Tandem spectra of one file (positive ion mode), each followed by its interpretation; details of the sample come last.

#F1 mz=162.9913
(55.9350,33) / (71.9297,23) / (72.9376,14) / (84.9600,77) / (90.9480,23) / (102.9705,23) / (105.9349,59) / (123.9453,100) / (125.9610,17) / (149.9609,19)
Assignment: Reads as inorganic or metal-containing ion. Observed at 27.9 min.

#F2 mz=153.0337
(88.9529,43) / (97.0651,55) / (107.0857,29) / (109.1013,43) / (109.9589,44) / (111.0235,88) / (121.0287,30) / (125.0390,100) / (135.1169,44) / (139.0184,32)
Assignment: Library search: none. No formula scored well. Mass differences fit CO to 125.0390, C2H2O to 111.0235. Observed at 27.9 min.

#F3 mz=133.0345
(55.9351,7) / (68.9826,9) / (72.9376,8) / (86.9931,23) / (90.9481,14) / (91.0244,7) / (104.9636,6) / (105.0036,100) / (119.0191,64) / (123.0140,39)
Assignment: Probably not a sample metabolite as such: magnesium adduct ion, MgC3H9O4+. Observed at 27.9 min.

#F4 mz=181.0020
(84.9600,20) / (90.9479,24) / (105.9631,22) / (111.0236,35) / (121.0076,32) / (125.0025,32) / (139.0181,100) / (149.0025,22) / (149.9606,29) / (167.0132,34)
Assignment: Probably not a sample metabolite as such: calcium adduct ion, CaC4H8NO3Na+. Observed at 28.0 min.

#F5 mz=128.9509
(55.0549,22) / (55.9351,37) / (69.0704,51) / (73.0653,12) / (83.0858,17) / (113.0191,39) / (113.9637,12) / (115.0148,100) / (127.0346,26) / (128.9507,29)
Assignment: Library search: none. No formula scored well. Observed at 28.0 min.

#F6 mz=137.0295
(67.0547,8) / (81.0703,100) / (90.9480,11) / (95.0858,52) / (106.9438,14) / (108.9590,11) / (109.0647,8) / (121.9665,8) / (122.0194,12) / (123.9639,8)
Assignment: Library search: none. No formula scored well. Observed at 28.0 min.

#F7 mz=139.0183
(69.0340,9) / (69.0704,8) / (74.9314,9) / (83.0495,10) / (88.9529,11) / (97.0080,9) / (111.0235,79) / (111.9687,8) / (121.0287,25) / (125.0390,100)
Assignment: Probably not a sample metabolite as such: calcium adduct ion, CaC4H7N2O+. Observed at 28.0 min.

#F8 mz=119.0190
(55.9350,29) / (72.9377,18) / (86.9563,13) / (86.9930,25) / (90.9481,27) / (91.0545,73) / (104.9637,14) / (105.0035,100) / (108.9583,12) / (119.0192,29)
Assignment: Probably not a sample metabolite as such: magnesium adduct ion, MgC2H7O4+. Observed at 28.0 min.

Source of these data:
Organism: Pavona decussata
Mass spectrometer: ThermoTM Q-ExactiveTM mass spectrometer
Preparation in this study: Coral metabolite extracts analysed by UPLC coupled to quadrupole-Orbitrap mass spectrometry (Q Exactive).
Material: coral
Study: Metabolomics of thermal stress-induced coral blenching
